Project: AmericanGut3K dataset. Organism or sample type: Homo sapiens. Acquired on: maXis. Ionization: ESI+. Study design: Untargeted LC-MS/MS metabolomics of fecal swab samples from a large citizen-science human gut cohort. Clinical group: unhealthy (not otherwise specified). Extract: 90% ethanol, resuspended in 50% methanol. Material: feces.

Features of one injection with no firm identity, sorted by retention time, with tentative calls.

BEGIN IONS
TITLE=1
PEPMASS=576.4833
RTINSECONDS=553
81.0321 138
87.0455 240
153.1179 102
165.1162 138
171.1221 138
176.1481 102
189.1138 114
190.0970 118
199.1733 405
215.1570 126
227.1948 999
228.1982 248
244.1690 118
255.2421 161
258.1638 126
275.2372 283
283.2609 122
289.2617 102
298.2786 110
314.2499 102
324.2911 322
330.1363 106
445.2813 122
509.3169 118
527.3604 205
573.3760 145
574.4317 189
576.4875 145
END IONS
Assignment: Tentative composition C32H66NO7+. This ion alone may not settle the call. Some main peaks are unassigned, so the spectrum may be mixed.

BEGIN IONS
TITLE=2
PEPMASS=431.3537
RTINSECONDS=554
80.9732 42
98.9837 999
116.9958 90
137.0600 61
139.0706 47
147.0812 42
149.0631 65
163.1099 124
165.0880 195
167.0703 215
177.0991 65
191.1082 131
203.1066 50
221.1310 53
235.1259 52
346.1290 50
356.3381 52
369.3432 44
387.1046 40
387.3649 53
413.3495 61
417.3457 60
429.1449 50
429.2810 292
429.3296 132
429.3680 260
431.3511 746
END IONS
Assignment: Composition C28H47O3+; not identified further. A better scan would help confirm this. Some main peaks are unassigned, so the spectrum may be mixed.

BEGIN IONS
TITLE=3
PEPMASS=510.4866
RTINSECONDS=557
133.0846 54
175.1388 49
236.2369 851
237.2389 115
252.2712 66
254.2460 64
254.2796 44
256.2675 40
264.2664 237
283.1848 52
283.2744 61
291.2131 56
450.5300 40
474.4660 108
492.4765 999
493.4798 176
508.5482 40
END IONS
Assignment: A weak lead: Cer 32:1;O2, C32H63NO3, [M+H]+.
Peak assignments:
  236.2369 C16H30N+
  254.2460 C16H32NO+
  264.2664 C18H34N+
  474.4660 C32H60NO+ (loss of 2 H2O)
  492.4765 C32H62NO2+ (loss of H2O)

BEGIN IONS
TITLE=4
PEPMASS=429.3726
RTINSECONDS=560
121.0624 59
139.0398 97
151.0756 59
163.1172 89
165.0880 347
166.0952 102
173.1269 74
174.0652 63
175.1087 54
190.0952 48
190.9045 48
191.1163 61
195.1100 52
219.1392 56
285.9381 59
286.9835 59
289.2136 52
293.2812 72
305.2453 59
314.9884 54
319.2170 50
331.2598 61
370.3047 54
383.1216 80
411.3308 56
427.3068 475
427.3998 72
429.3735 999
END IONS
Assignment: Tentative composition C29H49O2+.

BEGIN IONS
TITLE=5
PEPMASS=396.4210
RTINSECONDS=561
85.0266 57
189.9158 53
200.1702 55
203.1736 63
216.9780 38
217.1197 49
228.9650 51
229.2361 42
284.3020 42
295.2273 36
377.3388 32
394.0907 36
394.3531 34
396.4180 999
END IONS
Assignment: Tentative composition C26H54NO+. A better scan would help confirm this.

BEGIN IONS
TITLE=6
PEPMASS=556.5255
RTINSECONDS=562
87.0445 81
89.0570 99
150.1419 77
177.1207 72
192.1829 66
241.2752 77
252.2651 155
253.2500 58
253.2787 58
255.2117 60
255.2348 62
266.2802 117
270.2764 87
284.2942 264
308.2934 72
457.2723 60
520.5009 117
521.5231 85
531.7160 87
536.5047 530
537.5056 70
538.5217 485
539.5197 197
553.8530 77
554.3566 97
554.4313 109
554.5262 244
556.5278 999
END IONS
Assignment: Composition C34H70NO4+; not identified further. A better scan would help confirm this.

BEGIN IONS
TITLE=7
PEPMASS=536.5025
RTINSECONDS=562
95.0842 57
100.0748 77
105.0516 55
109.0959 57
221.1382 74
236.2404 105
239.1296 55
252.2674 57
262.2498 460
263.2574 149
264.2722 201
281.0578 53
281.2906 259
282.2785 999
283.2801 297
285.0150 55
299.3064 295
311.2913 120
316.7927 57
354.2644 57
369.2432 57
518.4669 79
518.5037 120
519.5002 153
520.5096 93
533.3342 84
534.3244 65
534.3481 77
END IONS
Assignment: Ion C34H66NO3+, likely [M+H]+ of C34H65NO3; structure open. Some main peaks are unassigned, so the spectrum may be mixed.

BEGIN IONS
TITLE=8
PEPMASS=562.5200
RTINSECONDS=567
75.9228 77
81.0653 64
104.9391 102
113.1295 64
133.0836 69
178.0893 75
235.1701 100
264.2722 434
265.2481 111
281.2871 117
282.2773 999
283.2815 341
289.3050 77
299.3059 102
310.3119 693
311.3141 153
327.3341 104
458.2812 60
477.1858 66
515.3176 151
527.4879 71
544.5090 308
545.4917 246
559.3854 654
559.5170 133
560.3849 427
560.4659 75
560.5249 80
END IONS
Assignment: Composition C36H68NO3+; not identified further. A better scan would help confirm this.

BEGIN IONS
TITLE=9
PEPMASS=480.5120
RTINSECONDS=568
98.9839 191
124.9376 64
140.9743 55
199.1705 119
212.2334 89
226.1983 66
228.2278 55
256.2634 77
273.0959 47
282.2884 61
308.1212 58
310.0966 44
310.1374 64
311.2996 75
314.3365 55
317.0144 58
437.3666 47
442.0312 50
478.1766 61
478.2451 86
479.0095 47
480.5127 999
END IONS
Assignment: Tentative composition C32H66NO+. A better scan would help confirm this.

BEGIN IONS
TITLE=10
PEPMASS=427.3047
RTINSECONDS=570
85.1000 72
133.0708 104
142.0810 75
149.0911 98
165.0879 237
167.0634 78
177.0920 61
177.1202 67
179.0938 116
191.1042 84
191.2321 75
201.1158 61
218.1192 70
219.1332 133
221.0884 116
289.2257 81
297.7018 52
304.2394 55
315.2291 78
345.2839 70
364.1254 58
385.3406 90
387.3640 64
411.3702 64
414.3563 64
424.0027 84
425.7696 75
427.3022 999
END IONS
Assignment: Tentative composition C22H44NaO6+. A better scan would help confirm this.

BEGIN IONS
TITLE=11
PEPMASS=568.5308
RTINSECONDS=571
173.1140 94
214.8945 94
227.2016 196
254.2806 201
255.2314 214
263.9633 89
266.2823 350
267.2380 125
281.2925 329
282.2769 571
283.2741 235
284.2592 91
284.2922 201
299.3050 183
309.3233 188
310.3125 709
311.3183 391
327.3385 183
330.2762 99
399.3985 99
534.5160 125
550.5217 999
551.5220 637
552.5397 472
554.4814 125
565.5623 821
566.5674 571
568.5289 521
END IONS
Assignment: Likely the lipid Cer 35:1;O3 (C35H69NO4, [M+H]+).

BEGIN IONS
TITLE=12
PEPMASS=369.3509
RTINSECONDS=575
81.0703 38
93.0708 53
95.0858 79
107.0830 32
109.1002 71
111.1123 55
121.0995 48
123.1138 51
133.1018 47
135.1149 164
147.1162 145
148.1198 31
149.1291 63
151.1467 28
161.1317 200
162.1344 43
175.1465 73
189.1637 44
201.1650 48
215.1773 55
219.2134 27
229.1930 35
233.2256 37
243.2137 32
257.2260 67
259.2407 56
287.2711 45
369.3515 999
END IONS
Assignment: Composition C27H45+; not identified further.

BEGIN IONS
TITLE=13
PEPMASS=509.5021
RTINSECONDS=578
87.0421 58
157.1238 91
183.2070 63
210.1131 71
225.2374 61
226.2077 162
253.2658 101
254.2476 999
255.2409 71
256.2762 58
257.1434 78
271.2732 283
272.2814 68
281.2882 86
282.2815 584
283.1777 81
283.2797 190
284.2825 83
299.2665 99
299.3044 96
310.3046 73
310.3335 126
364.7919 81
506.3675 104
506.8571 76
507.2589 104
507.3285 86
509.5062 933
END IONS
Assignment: Tentative composition C32H65N2O2+. A better scan would help confirm this.
Ranked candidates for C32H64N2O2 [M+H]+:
  N-[2-(tetradecanoylamino)ethyl]hexadecanamide, CCCCCCCCCCCCCCCC(=O)NCCNC(=O)CCCCCCCCCCCCC: 10%
  2-(hexadecanoylamino)hexadecanamide, CCCCCCCCCCCCCCCC(=O)NC(CCCCCCCCCCCCCC)C(N)=O: 3%
  N-[4-(tetradecanoylamino)butyl]tetradecanamide, CCCCCCCCCCCCCC(=O)NCCCCNC(=O)CCCCCCCCCCCCC: 3%
  not listed: 84%
Peak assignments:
  254.2476 C16H32NO+
  255.2409 C15H31N2O+
  271.2732 C16H35N2O+
  299.3044 C18H39N2O+
  509.5062 C32H65N2O2+ (precursor)

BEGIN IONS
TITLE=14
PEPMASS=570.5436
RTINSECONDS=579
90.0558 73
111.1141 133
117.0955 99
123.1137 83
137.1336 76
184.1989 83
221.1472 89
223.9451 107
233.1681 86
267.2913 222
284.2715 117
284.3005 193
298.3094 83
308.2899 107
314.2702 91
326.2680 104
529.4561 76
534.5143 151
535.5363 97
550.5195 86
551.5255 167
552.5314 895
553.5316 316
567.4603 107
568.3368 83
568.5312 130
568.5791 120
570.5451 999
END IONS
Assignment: Tentative composition C35H72NO4+.

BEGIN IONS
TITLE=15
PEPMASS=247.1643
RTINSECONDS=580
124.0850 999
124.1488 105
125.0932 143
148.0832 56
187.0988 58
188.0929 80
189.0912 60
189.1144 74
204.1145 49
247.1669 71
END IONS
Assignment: Composition C11H23N2O4+; not identified further. A better scan would help confirm this.

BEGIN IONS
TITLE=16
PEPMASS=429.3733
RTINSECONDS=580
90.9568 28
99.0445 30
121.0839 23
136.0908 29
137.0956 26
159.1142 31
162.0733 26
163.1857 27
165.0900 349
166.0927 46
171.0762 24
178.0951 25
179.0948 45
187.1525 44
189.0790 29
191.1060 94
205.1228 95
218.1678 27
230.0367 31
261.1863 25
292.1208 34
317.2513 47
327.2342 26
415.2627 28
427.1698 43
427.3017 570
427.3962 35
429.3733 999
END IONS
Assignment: Tentative composition C29H49O2+.

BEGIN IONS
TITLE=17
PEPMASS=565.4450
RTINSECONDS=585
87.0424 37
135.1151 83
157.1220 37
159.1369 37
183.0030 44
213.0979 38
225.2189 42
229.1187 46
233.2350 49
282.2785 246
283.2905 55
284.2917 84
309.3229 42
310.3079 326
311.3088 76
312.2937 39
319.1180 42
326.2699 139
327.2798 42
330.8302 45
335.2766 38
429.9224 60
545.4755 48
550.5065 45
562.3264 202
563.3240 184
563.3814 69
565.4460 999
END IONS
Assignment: Tentative composition C32H62NaO6+. This ion alone may not settle the call.

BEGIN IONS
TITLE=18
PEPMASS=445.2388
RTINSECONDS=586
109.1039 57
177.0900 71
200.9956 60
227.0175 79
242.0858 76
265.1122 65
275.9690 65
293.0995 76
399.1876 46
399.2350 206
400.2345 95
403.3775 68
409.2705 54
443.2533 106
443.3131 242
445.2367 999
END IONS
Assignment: Tentative composition C27H30FN4O+. A better scan would help confirm this.

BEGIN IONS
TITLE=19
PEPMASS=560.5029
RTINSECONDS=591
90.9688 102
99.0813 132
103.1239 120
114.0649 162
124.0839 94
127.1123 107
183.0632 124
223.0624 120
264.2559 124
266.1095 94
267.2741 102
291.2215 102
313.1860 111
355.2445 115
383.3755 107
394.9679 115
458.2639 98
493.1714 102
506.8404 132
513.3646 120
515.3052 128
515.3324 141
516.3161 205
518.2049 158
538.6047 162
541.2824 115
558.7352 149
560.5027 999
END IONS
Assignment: Composition C36H66NO3+; not identified further. A better scan would help confirm this.
